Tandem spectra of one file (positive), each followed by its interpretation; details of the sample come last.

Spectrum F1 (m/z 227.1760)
{"mass": [227.175,209.166,208.944,203.939,191.143,181.135,173.133,161.970,158.964,114.055,113.964,100.112,90.977,86.097,86.061,83.086,80.948], "y": [491,281,21,23,43,20,21,30,75,24,42,999,791,116,82,50,31], "assignment": ["precursor","C12H21N2O+","","","","","","","","","","C6H14N+","","C5H12N+","C4H8NO+","C6H11+",""]}
Annotation: Tentatively 1,8-diazacyclotetradecane-2,7-dione, O=C1CCCCC(=O)NCCCCCCN1 (C12H22N2O2, [M+H]+). This scan alone may not settle the call. (p = 0.59). Observed at 2.5 min.
Possible structures for C12H22N2O2 [M+H]+ (probability): 1,8-diazacyclotetradecane-2,7-dione, O=C1CCCCC(=O)NCCCCCCN1, p=59%; something else, p=41%

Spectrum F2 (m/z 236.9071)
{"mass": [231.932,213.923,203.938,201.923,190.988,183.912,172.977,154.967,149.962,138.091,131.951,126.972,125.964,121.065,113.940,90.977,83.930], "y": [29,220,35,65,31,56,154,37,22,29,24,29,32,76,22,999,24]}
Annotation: Likely inorganic or metal-containing ion. (p = 0.80). Observed at 2.6 min.

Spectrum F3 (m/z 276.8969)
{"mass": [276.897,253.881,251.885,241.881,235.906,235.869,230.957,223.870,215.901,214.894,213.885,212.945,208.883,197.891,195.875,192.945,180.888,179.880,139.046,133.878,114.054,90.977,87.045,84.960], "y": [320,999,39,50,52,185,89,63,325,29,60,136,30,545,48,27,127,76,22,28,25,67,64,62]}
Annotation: Likely inorganic or metal-containing ion. (p = 0.80). Observed at 2.6 min.

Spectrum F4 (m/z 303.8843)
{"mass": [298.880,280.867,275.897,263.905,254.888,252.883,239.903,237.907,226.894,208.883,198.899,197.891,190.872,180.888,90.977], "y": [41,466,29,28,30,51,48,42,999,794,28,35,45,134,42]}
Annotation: Likely inorganic or metal-containing ion. (p = 0.80). Observed at 2.2 min.

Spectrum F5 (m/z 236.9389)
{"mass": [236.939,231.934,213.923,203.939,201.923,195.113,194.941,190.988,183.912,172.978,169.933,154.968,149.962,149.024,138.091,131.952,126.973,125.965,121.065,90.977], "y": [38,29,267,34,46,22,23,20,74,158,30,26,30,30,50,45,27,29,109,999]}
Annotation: Likely inorganic or metal-containing ion. (p = 0.80). Observed at 2.6 min.

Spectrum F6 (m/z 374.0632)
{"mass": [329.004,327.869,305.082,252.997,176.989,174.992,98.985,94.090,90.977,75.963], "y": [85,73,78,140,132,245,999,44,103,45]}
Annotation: Likely inorganic or metal-containing ion. This scan alone may not settle the call. (p = 0.73). Observed at 2.7 min.

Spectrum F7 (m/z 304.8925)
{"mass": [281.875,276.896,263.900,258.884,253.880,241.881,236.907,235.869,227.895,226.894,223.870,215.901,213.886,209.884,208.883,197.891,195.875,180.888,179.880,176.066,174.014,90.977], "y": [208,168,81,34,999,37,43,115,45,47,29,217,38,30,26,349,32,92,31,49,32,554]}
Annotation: Likely inorganic or metal-containing ion. (p = 0.80). Observed at 2.1 min.

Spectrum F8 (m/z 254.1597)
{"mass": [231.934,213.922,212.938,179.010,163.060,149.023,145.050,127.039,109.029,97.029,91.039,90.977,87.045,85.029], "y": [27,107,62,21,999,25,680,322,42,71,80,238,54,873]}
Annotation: Fragments with one fitting formula: 91.039 C3H7O3+. Formula: undetermined. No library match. Observed at 2.9 min.

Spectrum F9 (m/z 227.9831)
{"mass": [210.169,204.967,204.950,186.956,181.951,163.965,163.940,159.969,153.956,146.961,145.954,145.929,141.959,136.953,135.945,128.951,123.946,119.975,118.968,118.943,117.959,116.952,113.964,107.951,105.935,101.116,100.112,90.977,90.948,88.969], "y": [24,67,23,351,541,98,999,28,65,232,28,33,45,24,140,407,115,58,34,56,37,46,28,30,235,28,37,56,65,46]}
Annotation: Likely inorganic or metal-containing ion. (p = 0.80). Observed at 2.5 min.

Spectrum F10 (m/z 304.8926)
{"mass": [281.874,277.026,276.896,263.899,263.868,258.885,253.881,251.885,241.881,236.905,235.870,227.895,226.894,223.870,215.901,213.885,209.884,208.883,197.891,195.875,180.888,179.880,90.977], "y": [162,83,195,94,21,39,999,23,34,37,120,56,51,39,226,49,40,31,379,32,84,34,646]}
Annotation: Likely inorganic or metal-containing ion. (p = 0.80). Observed at 2.7 min.

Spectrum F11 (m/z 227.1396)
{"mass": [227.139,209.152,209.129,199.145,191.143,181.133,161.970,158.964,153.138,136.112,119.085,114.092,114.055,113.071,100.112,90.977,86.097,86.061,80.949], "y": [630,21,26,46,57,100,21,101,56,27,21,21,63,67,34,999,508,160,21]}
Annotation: Likely formula C11H18N2O3 ([M+H]+, ion C11H19N2O3+). Observed at 2.8 min.

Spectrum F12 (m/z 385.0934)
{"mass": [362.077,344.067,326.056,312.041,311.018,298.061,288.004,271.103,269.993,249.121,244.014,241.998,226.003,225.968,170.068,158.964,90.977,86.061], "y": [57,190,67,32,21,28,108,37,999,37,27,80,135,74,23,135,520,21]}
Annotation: Reads as iron adduct ion (FeC16H25O7+). (p = 0.58). Observed at 2.9 min.

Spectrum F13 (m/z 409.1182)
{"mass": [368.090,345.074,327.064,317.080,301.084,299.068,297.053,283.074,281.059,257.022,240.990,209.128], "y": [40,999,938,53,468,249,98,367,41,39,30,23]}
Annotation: Reads as iron adduct ion (FeC18H27NO6+). (p = 0.61). Observed at 2.9 min.

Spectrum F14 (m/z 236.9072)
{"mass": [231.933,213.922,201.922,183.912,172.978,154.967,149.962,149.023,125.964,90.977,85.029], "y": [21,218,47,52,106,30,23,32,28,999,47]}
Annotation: Likely inorganic or metal-containing ion. (p = 0.80). Observed at 2.2 min.

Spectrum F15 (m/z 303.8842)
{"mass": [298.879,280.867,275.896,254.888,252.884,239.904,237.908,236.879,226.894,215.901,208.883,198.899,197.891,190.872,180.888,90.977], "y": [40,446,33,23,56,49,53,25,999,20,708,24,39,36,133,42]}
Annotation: Likely inorganic or metal-containing ion. (p = 0.80). Observed at 2.5 min.

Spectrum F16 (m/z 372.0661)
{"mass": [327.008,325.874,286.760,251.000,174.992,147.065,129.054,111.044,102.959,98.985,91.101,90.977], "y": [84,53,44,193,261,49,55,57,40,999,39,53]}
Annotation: Formula candidates: C9H20NNaO11P+ (score 0.16, explains 78%). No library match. Observed at 2.4 min.

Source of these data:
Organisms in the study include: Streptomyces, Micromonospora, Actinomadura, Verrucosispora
Acquired on: Q Exactive
Extract: ethyl acetate
Time: 7 days
Medium: medium A1
Material: bacterial culture crude extract
Strain: PTE-007
Method: Q Exactive, C18, positive mode
Title: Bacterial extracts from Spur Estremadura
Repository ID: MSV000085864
